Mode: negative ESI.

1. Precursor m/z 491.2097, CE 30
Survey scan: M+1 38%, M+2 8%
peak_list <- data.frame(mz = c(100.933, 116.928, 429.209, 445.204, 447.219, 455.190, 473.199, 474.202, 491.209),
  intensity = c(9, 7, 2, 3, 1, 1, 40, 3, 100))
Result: Losses from the precursor: H2O to 473.199. Ranked ion formulas (unconfirmed): C26H35O7S-, score 0.32. Elutes at 330 s.

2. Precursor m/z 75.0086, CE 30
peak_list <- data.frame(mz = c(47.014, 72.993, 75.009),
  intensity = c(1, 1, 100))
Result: The ion is C2H3O3-. A better scan would help confirm this. Elutes at 328 s.

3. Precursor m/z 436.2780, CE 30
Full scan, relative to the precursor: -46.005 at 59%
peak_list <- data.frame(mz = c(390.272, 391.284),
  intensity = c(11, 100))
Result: The ion is C25H39O6-. Likely class: Steroids and steroid derivatives. What was isolated is the M+1 isotope of that ion. Confidence 0.94. Elutes at 331 s.

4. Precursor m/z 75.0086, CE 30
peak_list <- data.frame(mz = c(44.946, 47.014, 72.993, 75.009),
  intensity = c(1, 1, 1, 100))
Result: The ion is C2H3O3-. May be an in-source fragment. Elutes at 323 s.

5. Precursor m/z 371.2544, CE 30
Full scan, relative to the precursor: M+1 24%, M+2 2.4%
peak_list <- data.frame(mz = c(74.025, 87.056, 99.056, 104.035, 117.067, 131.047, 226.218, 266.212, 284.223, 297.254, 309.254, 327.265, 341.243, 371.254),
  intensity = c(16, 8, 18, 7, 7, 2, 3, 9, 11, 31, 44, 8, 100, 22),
  annotation = c("C2H4NO2-", "C3H7N2O-", "C4H7N2O-", "C3H6NO3-", "C4H9N2O2-", NA, NA, "C16H28NO2-", "C16H30NO3- (C3H5NO2 lost)", "C17H33N2O2- (C2H2O3 lost)", "C18H33N2O2- (CH2O3 lost)", "C18H35N2O3- (CO2 lost)", "C18H33N2O4- (CH2O lost)", "precursor"))
Result: Tentatively CCCCCCCCCCCCCC(=O)NCC(=O)NC(CO)C(=O)O or a related isomer (C19H36N2O5, [M-H]-). Likely class: Carboxylic acids and derivatives. Confidence 0.53. Elutes at 329 s.
Possible structures for C19H36N2O5 [M-H]- (probability): CCCCCCCCCCCCCC(=O)NCC(=O)NC(CO)C(=O)O 0.53 | CC(C)CCCCCCCCCCC(=O)NCC(=O)NC(CO)C(=O)O (in silico) 0.04 | none of these 0.43

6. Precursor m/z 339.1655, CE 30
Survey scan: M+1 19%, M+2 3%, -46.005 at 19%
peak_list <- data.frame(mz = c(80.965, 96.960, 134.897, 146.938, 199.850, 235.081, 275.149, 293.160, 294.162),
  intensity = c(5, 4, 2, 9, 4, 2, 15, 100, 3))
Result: Losses from the precursor: CH2O2 to 293.160, CH2O2 + H2O to 275.149. Ranked ion formulas (unconfirmed): C14H27O9-, score 0.92. Under C14H27O9-: assigned ions: 293.160 C13H25O7-, 275.149 C13H23O6-. Elutes at 325 s.

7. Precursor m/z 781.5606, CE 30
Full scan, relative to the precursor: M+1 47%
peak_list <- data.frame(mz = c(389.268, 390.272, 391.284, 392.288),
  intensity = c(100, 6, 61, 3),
  annotation = c("C24H37O4-", NA, "C24H39O4-", NA))
Result: Ion formula probably C48H77O8-. Confidence 0.60. Elutes at 332 s.

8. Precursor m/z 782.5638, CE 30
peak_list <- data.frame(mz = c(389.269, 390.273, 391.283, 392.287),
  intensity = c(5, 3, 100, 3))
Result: Ion formula probably C48H77O8-. What was isolated is the M+1 isotope of that ion. Elutes at 331 s.

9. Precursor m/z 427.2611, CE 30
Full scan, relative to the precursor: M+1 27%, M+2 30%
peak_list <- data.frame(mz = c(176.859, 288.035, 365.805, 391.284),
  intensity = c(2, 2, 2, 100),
  annotation = c(NA, NA, NA, "C24H39O4- (HCl lost)"))
Result: Ion C24H40ClO4-, likely [M+Cl]- of C24H40O4; structure open. Confidence 0.78. Elutes at 330 s.
Possible structures for C24H40O4 [M+Cl]- (probability): ChenoDeoxyCholic acid, CC(CCC(=O)O)C1CCC2C3C(O)CC4CC(O)CCC4(C)C3CCC12C 0.41 | Deoxycholic acid, CC(CCC(=O)O)C1CCC2C3CCC4CC(O)CCC4(C)C3CC(O)C12C 0.22 | Hyodeoxycholic acid, CC(CCC(=O)O)C1CCC2C3CC(O)C4CC(O)CCC4(C)C3CCC12C 0.06 | none of these 0.31

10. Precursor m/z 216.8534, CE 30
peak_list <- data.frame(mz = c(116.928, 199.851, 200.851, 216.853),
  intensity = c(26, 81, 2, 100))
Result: Reads as inorganic or metal-containing ion. Confidence 0.80. Elutes at 325 s.

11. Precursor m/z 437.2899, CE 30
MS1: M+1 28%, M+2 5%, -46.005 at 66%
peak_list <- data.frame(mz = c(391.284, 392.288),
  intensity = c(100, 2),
  annotation = c("C24H39O4- (CH2O2 lost)", NA))
Result: The ion is C25H41O6-. Likely class: Steroids and steroid derivatives. Confidence 1.00. Elutes at 330 s.

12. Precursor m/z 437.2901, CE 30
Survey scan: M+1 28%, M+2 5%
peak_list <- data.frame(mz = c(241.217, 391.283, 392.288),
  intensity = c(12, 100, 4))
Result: The ion is C25H41O6-. Elutes at 325 s.

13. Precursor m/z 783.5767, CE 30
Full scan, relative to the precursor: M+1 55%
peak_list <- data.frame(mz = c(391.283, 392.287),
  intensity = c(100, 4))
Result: The ion is C48H79O8-. Elutes at 325 s.

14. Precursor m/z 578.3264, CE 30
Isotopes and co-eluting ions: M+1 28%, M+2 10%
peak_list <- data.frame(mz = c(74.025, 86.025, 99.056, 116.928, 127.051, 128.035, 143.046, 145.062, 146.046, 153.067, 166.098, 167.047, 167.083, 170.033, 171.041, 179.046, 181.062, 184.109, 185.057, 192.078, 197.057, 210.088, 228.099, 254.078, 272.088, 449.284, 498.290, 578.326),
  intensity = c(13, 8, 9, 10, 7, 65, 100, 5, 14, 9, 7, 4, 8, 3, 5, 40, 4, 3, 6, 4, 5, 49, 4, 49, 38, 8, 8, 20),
  annotation = c("C2H4NO2-", "C3H4NO2-", "C4H7N2O-", NA, "C5H7N2O2-", "C5H6NO3-", "C5H7N2O3-", "C5H9N2O3-", "C5H8NO4-", "C7H9N2O2-", "C8H12N3O-", "C7H7N2O3-", "C8H11N2O2-", NA, "C6H7N2O4-", "C8H7N2O3-", NA, NA, "C7H9N2O4-", NA, "C8H9N2O4-", "C9H12N3O3-", "C9H14N3O4-", "C10H12N3O5-", "C10H14N3O6-", "C25H41N2O3S-", "C26H44NO6S- (C4H4N2 lost)", "precursor"))
Result: [M-H]- of C30H49N3O6S; probably CC(C)=CCCC(C)=CCCC(C)=CCCC(C)=CCSCC(NC(=O)CCC(N)C(=O)O)C(=O)NCC(=O)O or a near isomer. Likely class: Carboxylic acids and derivatives. Confidence 0.73. Elutes at 323 s.
Possible structures for C30H49N3O6S [M-H]- (probability): CC(C)=CCCC(C)=CCCC(C)=CCCC(C)=CCSCC(NC(=O)CCC(N)C(=O)O)C(=O)NCC(=O)O 0.73 | none of these 0.27

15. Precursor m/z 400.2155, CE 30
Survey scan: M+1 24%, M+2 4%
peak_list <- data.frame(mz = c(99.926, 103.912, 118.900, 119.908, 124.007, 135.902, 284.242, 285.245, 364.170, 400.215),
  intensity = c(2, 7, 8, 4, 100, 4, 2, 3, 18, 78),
  annotation = c(NA, NA, NA, NA, "C2H6NO3S-", NA, NA, NA, "C20H28O4S-•", "precursor"))
Result: Ion formula probably C20H34NO5S-. Likely class: Fatty Acyls. Confidence 0.78. Elutes at 323 s.

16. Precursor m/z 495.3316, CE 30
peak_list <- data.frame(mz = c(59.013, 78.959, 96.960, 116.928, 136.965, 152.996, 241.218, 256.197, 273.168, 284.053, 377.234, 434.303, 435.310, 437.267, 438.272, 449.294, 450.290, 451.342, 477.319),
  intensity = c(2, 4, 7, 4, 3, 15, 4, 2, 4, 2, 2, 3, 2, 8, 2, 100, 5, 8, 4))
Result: The ion is C28H47O7-. A better scan would help confirm this. The spectrum may be mixed. Elutes at 324 s.

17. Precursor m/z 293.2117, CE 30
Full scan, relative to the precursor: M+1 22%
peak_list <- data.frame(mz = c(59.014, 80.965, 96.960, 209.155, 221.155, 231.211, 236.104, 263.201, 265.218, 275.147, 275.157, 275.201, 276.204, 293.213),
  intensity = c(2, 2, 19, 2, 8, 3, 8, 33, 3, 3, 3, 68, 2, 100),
  annotation = c(NA, NA, NA, NA, "C14H21O2- (C4H8O lost)", "C17H27- (CH2O3 lost)", NA, "C17H27O2- (CH2O lost)", NA, NA, NA, "C18H27O2- (H2O lost)", NA, "precursor"))
Result: A weak lead: FA 18:3;O, C18H30O3, [M-H]-. Confidence 0.55. Elutes at 326 s.

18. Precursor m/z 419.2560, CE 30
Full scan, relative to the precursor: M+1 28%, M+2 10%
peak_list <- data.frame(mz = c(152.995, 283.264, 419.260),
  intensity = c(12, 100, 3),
  annotation = c("C3H6O5P-", "C18H35O2-", "precursor"))
Result: Tentatively CPA(18:0/0:0), CCCCCCCCCCCCCCCCCC(=O)OCC1COP(=O)(O)O1 or a related isomer (C21H41O6P, [M-H]-). Likely class: Glycerophospholipids. Confidence 0.59. Elutes at 321 s.
Possible structures for C21H41O6P [M-H]- (probability): CPA(18:0/0:0), CCCCCCCCCCCCCCCCCC(=O)OCC1COP(=O)(O)O1 0.59 | none of these 0.41

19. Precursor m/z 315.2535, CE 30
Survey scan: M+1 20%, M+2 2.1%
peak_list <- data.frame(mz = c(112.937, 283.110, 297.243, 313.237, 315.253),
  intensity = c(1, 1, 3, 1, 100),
  annotation = c(NA, NA, "C18H33O3- (H2O lost)", NA, "precursor"))
Result: Ion C18H35O4-, likely [M-H]- of C18H36O4; structure open. Likely class: Fatty Acyls. Confidence 0.95. Elutes at 329 s.
Possible structures for C18H36O4 [M-H]- (probability): 9,12-dihydroxy stearic acid, CCCCCCC(O)CCC(O)CCCCCCCC(=O)O 0.26 | 11,12-dihydroxyoctadecanoic acid, CCCCCCC(O)C(O)CCCCCCCCCC(=O)O 0.07 | 10,11-dihydroxy stearic acid, CCCCCCCC(O)C(O)CCCCCCCCC(=O)O 0.07 | 10,13-dihydroxyoctadecanoic acid, CCCCCC(O)CCC(O)CCCCCCCCC(=O)O 0.06 | 13,14-dihydroxy-octadecanoic acid, CCCCC(O)C(O)CCCCCCCCCCCC(=O)O 0.05 | none of these 0.49

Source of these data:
Organism or sample type: Mus musculus
Acquired on: Thermo Orbitrap Exploris 120
Study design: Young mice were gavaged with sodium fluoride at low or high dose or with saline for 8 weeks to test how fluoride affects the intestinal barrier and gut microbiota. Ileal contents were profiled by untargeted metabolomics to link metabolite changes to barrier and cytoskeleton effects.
Time: 8 weeks
Strain: C57BL/6J
Dose: 0 mg/kg
Treatment: saline control (gavage)
Material: ileal contents
Extract: 80% methanol-water
Data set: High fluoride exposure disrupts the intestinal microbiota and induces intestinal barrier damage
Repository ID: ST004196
